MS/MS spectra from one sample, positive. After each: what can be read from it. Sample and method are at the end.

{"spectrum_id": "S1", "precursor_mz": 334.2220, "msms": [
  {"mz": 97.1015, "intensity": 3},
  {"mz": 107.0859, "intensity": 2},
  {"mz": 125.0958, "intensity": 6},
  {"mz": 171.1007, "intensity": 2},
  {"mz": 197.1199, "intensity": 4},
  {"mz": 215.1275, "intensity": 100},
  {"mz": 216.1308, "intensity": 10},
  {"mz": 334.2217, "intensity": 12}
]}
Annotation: Candidate ion formulas, none certain: C16H32NO6+ (77% of fragment height). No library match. It comes off at 218 s.

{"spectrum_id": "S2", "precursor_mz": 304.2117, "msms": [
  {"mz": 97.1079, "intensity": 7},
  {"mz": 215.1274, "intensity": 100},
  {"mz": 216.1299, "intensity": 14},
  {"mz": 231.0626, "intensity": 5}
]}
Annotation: C15H30NO5+; most likely C15H30NO5 as [M]+. No structure assigned. This scan alone may not settle the call. Estimated probability 0.74. It comes off at 220 s.
Peak formulas, by exact mass: 215.1274: C11H19O4+ loss of C4H11NO
Ranked candidates for C15H30NO5 [M]+: 0.13 C[N+](C)(CCO)CCOC(=O)CCCCCCCC(=O)O (in silico); 0.87 something else

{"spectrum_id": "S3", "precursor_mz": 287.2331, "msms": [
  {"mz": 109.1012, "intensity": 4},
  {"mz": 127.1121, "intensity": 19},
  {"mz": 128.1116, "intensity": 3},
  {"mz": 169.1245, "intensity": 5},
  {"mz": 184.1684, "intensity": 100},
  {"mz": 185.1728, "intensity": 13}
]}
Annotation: Likely carboxymethyl-dimethyl-[3-(octanoylamino)propyl]azanium, CCCCCCCC(=O)NCCC[N+](C)(C)CC(=O)[O-] (C15H30N2O3, [M+H]+). Estimated probability 0.82. It comes off at 263 s.
Peak formulas, by exact mass: 184.1684: C11H22NO+ (piece *CCCNC(=O)CCCCCCC); 127.1121: C8H15O+ (piece *C(=O)CCCCCCC); 109.1012: C8H13+
Ranked candidates for C15H30N2O3 [M+H]+: 0.82 carboxymethyl-dimethyl-[3-(octanoylamino)propyl]azanium, CCCCCCCC(=O)NCCC[N+](C)(C)CC(=O)[O-]; 0.18 something else

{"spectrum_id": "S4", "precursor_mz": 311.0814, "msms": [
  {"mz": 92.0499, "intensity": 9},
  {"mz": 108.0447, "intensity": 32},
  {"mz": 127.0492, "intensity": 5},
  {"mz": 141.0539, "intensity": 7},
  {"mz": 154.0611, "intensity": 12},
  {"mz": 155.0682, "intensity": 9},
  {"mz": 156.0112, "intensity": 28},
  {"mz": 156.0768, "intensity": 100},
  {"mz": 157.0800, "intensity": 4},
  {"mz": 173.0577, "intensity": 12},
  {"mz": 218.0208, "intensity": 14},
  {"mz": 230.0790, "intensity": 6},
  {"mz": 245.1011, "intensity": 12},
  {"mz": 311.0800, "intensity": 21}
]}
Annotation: Likely Sulfadimethoxine, COc1cc(NS(=O)(=O)c2ccc(N)cc2)nc(OC)n1 (C12H14N4O4S, [M+H]+). Class: Benzene and substituted derivatives. Estimated probability 0.78. It comes off at 279 s.
Peak formulas, by exact mass: 311.0800: precursor; 245.1011: C12H13N4O2+ loss of H2O2S; 156.0768: C6H10N3O2+ (piece *Nc1cc(OC)nc(OC)n1); 156.0112: C6H6NO2S+ (piece *S(=O)(=O)c1ccc(N)cc1); 154.0611: C6H8N3O2+ (piece *Nc1cc(OC)nc(OC)n1); 141.0539: C7H9O3+; 127.0492: C5H7N2O2+; 108.0447: C6H6NO+; 92.0499: C6H6N+ (piece *c1ccc(N)cc1)
Ranked candidates for C12H14N4O4S [M+H]+: 0.78 Sulfadimethoxine, COc1cc(NS(=O)(=O)c2ccc(N)cc2)nc(OC)n1; 0.09 sulphamoprine, COc1cc(OC)nc(NS(=O)(=O)c2ccc(N)cc2)n1; 0.05 Sulfadoxine, COc1ncnc(NS(=O)(=O)c2ccc(N)cc2)c1OC; 0.08 something else

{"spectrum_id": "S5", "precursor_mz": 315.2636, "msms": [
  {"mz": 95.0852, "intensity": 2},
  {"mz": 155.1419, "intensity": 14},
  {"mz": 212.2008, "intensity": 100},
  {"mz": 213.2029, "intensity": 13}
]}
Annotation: Tentatively 2-[3-(decanoylamino)propyl-dimethylazaniumyl]acetate, CCCCCCCCCC(=O)NCCC[N+](C)(C)CC(=O)[O-] (C17H34N2O3, [M+H]+). Estimated probability 0.54. It comes off at 321 s.
Peak formulas, by exact mass: 212.2008: C13H26NO+; 155.1419: C10H19O+
Ranked candidates for C17H34N2O3 [M+H]+: 0.54 2-[3-(decanoylamino)propyl-dimethylazaniumyl]acetate, CCCCCCCCCC(=O)NCCC[N+](C)(C)CC(=O)[O-]; 0.46 something else

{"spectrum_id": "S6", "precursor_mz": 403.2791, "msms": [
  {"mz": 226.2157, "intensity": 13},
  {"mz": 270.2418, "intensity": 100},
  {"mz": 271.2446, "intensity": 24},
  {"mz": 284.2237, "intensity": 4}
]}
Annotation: Ion formula probably C20H39N2O6+. Estimated probability 0.52. It comes off at 358 s.
Peak formulas, by exact mass: 284.2237: C16H30NO3+; 270.2418: C16H32NO2+; 226.2157: C14H28NO+
Ranked candidates for C20H38N2O6 [M+H]+: 0.43 CCCCCCCCCCCC(=O)N(CCO)CCN(CC(=O)O)CC(=O)O; 0.57 something else

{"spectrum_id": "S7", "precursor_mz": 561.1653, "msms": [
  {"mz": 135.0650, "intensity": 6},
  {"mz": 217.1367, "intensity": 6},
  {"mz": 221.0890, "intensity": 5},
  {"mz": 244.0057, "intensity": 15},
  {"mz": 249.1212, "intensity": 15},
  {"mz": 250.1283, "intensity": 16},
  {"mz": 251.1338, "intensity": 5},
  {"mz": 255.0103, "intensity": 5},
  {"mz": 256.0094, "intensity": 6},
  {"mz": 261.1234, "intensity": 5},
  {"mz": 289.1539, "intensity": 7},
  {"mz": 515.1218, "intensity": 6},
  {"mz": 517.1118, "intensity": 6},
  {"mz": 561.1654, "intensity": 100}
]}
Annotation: Tentatively CCOC(=O)N1CCN(c2ccc(OCC3COC(Cn4ccnc4)(c4ccc(Cl)cc4Cl)O3)cc2)CC1 (C27H30Cl2N4O5, [M+H]+). Estimated probability 0.59. It comes off at 369 s.
Peak formulas, by exact mass: 561.1654: precursor; 515.1218: C25H25Cl2N4O4+ loss of C2H6O; 256.0094: C9H7ClN3O4+; 244.0057: C9H8Cl2N3O+; 221.0890: C6H13N4O5+; 217.1367: C12H22ClO+
Ranked candidates for C27H30Cl2N4O5 [M+H]+: 0.59 CCOC(=O)N1CCN(c2ccc(OCC3COC(Cn4ccnc4)(c4ccc(Cl)cc4Cl)O3)cc2)CC1; 0.03 CCOC(=O)N1CCN(c2ccc(OCC3COC(Cn4ccnc4)(c4cc(Cl)cc(Cl)c4)O3)cc2)CC1; 0.38 something else

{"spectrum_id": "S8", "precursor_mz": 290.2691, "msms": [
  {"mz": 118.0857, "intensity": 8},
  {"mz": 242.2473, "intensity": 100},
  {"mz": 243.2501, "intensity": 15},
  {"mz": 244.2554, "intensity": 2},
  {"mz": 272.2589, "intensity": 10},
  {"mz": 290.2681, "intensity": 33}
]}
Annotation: C16H36NO3+; most likely C16H35NO3 as [M+H]+. No structure assigned. Estimated probability 0.81. It comes off at 381 s.
Peak formulas, by exact mass: 290.2681: precursor; 272.2589: C16H34NO2+ loss of H2O; 242.2473: C15H32NO+ loss of CH4O2; 118.0857: C5H12NO2+
Ranked candidates for C16H35NO3 [M+H]+: 0.46 N,N-bis(2-hydroxyethyl)dodecan-1-amine oxide, CCCCCCCCCCCC[N+]([O-])(CCO)CCO; 0.54 something else

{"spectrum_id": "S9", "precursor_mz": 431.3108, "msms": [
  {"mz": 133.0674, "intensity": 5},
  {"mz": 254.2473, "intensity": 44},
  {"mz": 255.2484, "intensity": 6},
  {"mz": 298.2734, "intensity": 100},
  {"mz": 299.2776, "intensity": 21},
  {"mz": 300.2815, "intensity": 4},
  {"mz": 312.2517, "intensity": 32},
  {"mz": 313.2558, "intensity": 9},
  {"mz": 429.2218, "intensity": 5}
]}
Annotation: [M+H]+ of C22H42N2O6; a weak lead is CCCCCCCCCCCCCC(=O)N(CCO)CCN(CC(=O)O)CC(=O)O or something close to it. Class: Carboxylic acids and derivatives. Estimated probability 0.68. It comes off at 402 s.
Peak formulas, by exact mass: 312.2517: C18H34NO3+; 298.2734: C18H36NO2+; 254.2473: C16H32NO+
Ranked candidates for C22H42N2O6 [M+H]+: 0.68 CCCCCCCCCCCCCC(=O)N(CCO)CCN(CC(=O)O)CC(=O)O; 0.32 something else

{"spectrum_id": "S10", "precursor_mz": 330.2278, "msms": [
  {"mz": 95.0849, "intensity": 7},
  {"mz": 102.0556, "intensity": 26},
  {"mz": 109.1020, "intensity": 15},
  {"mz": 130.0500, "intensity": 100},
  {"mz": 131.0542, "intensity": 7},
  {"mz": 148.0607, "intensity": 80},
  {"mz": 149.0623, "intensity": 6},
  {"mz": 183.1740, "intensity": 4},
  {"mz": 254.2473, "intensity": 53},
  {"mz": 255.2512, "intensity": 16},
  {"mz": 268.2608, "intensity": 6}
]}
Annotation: Ion formula probably C17H32NO5+. Estimated probability 0.80. It comes off at 414 s.
Peak formulas, by exact mass: 183.1740: C12H23O+; 148.0607: C5H10NO4+; 130.0500: C5H8NO3+; 109.1020: C8H13+; 102.0556: C4H8NO2+; 95.0849: C7H11+

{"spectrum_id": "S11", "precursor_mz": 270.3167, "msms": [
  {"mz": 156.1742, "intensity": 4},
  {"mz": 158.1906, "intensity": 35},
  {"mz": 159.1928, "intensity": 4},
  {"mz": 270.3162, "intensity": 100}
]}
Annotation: Likely Dimethyldioctylammonium, CCCCCCCC[N+](C)(C)CCCCCCCC (C18H40N, [M]+). Class: Organonitrogen compounds. Estimated probability 0.83. It comes off at 443 s.
Peak formulas, by exact mass: 270.3162: precursor; 158.1906: C10H24N+; 156.1742: C10H22N+
Ranked candidates for C18H40N [M]+: 0.83 Dimethyldioctylammonium, CCCCCCCC[N+](C)(C)CCCCCCCC; 0.17 something else

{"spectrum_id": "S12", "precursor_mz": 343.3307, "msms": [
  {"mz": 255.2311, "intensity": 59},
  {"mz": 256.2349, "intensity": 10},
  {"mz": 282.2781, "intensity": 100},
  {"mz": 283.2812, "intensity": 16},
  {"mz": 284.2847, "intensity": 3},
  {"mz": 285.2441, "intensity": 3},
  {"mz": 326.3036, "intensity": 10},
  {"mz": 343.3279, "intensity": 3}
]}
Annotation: C20H43N2O2+; most likely C20H42N2O2 as [M+H]+. No structure assigned. Estimated probability 0.97. It comes off at 452 s.
Peak formulas, by exact mass: 343.3279: precursor; 326.3036: C20H40NO2+ loss of NH3; 282.2781: C18H36NO+ loss of C2H7NO; 255.2311: C16H31O2+ loss of C4H12N2
Ranked candidates for C20H42N2O2 [M+H]+: 0.30 N-[2-(2-hydroxyethylamino)ethyl]hexadecanamide, CCCCCCCCCCCCCCCC(=O)NCCNCCO; 0.09 CCCCCCCCCCCCCCCC(=O)N(CCN)CCO (in silico); 0.61 something else

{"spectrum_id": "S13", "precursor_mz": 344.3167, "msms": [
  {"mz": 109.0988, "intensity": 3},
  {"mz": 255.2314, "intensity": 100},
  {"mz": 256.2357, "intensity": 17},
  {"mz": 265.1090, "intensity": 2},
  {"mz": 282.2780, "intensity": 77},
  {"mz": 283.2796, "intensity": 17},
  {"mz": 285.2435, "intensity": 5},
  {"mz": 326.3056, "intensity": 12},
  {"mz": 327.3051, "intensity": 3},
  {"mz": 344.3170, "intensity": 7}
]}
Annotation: Ion formula probably C20H42NO3+. Estimated probability 0.74. It comes off at 454 s.
Peak formulas, by exact mass: 344.3170: precursor; 326.3056: C20H40NO2+ loss of H2O; 285.2435: C17H33O3+ loss of C3H9N; 282.2780: C18H36NO+ loss of C2H6O2; 255.2314: C16H31O2+ loss of C4H11NO

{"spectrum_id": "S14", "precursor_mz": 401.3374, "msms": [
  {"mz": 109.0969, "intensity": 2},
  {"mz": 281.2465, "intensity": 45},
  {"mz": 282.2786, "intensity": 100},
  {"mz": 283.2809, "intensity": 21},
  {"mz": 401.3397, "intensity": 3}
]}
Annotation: [M+H]+ of C22H44N2O4; a weak lead is CCCCCCCCCCCCCCCC(=O)NCCN(CCO)CC(=O)O or something close to it. Class: Carboxylic acids and derivatives. Estimated probability 0.62. It comes off at 454 s.
Peak formulas, by exact mass: 401.3397: precursor; 282.2786: C18H36NO+; 281.2465: C18H33O2+
Ranked candidates for C22H44N2O4 [M+H]+: 0.62 CCCCCCCCCCCCCCCC(=O)NCCN(CCO)CC(=O)O; 0.38 something else

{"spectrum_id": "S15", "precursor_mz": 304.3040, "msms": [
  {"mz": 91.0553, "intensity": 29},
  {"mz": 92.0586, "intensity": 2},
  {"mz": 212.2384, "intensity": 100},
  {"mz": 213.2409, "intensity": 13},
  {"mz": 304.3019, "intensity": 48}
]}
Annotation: Ion formula probably C21H38N+. Estimated probability 0.79. It comes off at 455 s.
Peak formulas, by exact mass: 304.3019: precursor; 212.2384: C14H30N+ loss of C7H8; 91.0553: C7H7+

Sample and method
Organism listed for the study: Homo sapiens
Mass spectrometer: maXis
Health: no asthma
Material: child mattress dust
Data set: Mattress Dust
Accession: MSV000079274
